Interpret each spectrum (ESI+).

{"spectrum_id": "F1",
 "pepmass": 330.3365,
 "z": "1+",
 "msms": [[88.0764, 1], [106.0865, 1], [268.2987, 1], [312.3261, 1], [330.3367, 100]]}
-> Ion formula C20H44NO2+; adduct and structure open. tR 1.8 min. Collision energy 25.

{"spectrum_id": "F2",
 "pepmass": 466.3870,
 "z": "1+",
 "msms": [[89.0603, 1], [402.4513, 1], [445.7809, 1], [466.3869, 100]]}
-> Ion formula C26H53NNaO4+; adduct and structure open. Another ion of the same compound would help confirm this. tR 1.7 min. Collision energy 25.

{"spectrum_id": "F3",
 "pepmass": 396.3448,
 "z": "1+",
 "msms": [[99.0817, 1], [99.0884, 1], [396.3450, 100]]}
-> Ion formula C22H47NNaO3+; adduct and structure open. Another ion of the same compound would help confirm this. tR 1.7 min. Collision energy 25.

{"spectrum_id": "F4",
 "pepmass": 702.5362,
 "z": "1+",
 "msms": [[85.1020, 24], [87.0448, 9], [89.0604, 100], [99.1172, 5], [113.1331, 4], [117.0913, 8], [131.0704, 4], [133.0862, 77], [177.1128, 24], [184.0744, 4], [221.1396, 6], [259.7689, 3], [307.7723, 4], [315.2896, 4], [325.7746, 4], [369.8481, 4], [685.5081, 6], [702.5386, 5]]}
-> Likely formula C35H72O12 ([M+NH4]+, ion C35H76NO12+). tR 1.7 min. Collision energy 25.
Chance of each structure for C35H72O12 [M+NH4]+: CCCCCCCCCCCCCOCCOCCOCCOCCOCCOCCOCCOCCOCCOCCOCCO, p=0.47; CC(C)CCCCCCCCCCOCCOCCOCCOCCOCCOCCOCCOCCOCCOCCOCCO, p=0.04; other, p=0.49
Peak formulas, by exact mass: 702.5386 C35H76NO12+ precursor; 221.1396 C10H21O5+; 177.1128 C8H17O4+; 133.0862 C6H13O3+; 117.0913 C6H13O2+; 113.1331 C8H17+; 99.1172 C7H15+; 89.0604 C4H9O2+; 87.0448 C4H7O2+; 85.1020 C6H13+

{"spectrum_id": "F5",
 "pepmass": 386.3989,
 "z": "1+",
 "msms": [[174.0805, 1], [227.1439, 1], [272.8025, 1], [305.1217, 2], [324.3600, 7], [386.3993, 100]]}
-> Tentative composition C24H52NO2+. This scan alone may not settle the call. tR 1.7 min. Collision energy 25.

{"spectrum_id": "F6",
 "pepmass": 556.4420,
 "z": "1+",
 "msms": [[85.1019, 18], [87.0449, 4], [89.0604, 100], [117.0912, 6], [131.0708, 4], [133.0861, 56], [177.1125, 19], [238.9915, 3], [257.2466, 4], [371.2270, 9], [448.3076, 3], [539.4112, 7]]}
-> Tentatively Octaethylene glycol monododecyl ether, CCCCCCCCCCCCOCCOCCOCCOCCOCCOCCOCCOCCO or a related isomer (C28H58O9, [M+NH4]+). Class: Organooxygen compounds. tR 1.8 min. Collision energy 25.
Chance of each structure for C28H58O9 [M+NH4]+: Octaethylene glycol monododecyl ether, CCCCCCCCCCCCOCCOCCOCCOCCOCCOCCOCCOCCO, p=0.58; other, p=0.42
Peak formulas, by exact mass: 177.1125 C8H17O4+; 133.0861 C6H13O3+; 131.0708 C6H11O3+; 117.0912 C6H13O2+; 89.0604 C4H9O2+; 87.0449 C4H7O2+; 85.1019 C6H13+

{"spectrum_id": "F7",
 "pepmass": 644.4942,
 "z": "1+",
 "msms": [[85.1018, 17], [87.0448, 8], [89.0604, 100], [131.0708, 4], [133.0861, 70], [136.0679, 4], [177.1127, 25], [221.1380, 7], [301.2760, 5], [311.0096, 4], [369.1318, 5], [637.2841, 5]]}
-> Likely formula C32H66O11 ([M+NH4]+, ion C32H70NO11+). Class: Organooxygen compounds. tR 1.7 min. Collision energy 25.
Chance of each structure for C32H66O11 [M+NH4]+: CCCCCCCCCCCCOCCOCCOCCOCCOCCOCCOCCOCCOCCOCCO, p=0.37; CC(C)CC(C)CC(CC(C)C)OCCOCCOCCOCCOCCOCCOCCOCCOCCOCCO, p=0.06; CCCCCCCCCCC(C)OCCOCCOCCOCCOCCOCCOCCOCCOCCOCCO (in silico), p=0.04; other, p=0.53
Peak formulas, by exact mass: 301.2760 C18H37O3+; 177.1127 C8H17O4+; 133.0861 C6H13O3+; 131.0708 C6H11O3+; 89.0604 C4H9O2+; 87.0448 C4H7O2+; 85.1018 C6H13+

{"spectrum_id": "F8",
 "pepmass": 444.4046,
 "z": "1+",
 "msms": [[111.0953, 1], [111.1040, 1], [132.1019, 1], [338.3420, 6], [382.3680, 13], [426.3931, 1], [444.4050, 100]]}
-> Ion formula C26H54NO4+; adduct and structure open. tR 1.7 min. Collision energy 25.

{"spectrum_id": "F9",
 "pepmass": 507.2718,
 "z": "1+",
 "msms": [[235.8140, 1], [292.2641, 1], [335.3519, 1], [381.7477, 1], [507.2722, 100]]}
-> Ion formula C29H40NaO6+; adduct and structure open. Another ion of the same compound would help confirm this. tR 1.8 min. Collision energy 25.

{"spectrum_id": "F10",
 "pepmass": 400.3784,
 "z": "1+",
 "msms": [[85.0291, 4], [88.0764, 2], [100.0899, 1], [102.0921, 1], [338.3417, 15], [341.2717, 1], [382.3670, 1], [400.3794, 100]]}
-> Ion formula C24H50NO3+; adduct and structure open. tR 1.8 min. Collision energy 25.

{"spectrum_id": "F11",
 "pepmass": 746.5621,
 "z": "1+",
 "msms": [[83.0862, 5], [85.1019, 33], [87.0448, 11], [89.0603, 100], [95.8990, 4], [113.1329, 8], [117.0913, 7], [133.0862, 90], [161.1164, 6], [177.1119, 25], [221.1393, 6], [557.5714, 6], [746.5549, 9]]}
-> Tentatively CCCCCCCCCCCCCOCCOCCOCCOCCOCCOCCOCCOCCOCCOCCOCCOCCO or a related isomer (C37H76O13, [M+NH4]+). tR 1.7 min. Collision energy 25.
Chance of each structure for C37H76O13 [M+NH4]+: CCCCCCCCCCCCCOCCOCCOCCOCCOCCOCCOCCOCCOCCOCCOCCOCCO, p=0.37; CC(C)CCCCCCCCCCOCCOCCOCCOCCOCCOCCOCCOCCOCCOCCOCCOCCO, p=0.04; other, p=0.59
Peak formulas, by exact mass: 221.1393 C10H21O5+; 133.0862 C6H13O3+; 117.0913 C6H13O2+; 113.1329 C8H17+; 89.0603 C4H9O2+; 87.0448 C4H7O2+; 85.1019 C6H13+; 83.0862 C6H11+

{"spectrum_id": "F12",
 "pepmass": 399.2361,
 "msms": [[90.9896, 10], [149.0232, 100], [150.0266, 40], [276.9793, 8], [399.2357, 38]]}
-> Tentatively Diethylamino hydroxybenzoyl hexyl benzoate, CCCCCCOC(=O)c1ccccc1C(=O)c1ccc(N(CC)CC)cc1O (C24H31NO4, [M+H]+). Class: Benzene and substituted derivatives. The selected precursor is its M+1 isotope peak. tR 1.7 min. Collision energy 25.

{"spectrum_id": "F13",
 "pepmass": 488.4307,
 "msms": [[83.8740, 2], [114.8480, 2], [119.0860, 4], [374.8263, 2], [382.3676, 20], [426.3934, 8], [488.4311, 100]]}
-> Tentative composition C28H58NO5+. This scan alone may not settle the call. tR 1.7 min. Collision energy 25.

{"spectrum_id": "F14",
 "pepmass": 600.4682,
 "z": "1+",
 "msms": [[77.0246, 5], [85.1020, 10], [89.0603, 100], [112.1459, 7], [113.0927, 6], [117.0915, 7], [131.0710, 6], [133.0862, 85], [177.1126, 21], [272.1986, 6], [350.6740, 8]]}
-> [M+NH4]+ of C30H62O10; probably Polidocanol, CCCCCCCCCCCCOCCOCCOCCOCCOCCOCCOCCOCCOCCO or a near isomer. Class: Organooxygen compounds. tR 1.7 min. Collision energy 25.
Chance of each structure for C30H62O10 [M+NH4]+: Polidocanol, CCCCCCCCCCCCOCCOCCOCCOCCOCCOCCOCCOCCOCCO, p=0.84; other, p=0.16
Peak formulas, by exact mass: 177.1126 C8H17O4+; 133.0862 C6H13O3+; 131.0710 C6H11O3+; 117.0915 C6H13O2+; 89.0603 C4H9O2+; 85.1020 C6H13+; 77.0246 C2H5O3+

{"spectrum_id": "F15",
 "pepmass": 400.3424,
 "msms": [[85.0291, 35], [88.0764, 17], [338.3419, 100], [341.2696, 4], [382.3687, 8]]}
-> Ion formula C23H46NO4+; adduct and structure open. The spectrum may be mixed. tR 1.8 min. Collision energy 25.

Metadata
MS platform: Thermo Q Exactive Orbitrap
Run type: pooled QC
Method: positive ion mode
Run details: sample source: Renal cancer cells (RCC4) Factor Value[Ion; material: Renal cancer cells (RCC4); chromatography: Reversed phase; ACQUITY UPLC CSH C18 (150 x 2.1mm,1.7um)
Dataset: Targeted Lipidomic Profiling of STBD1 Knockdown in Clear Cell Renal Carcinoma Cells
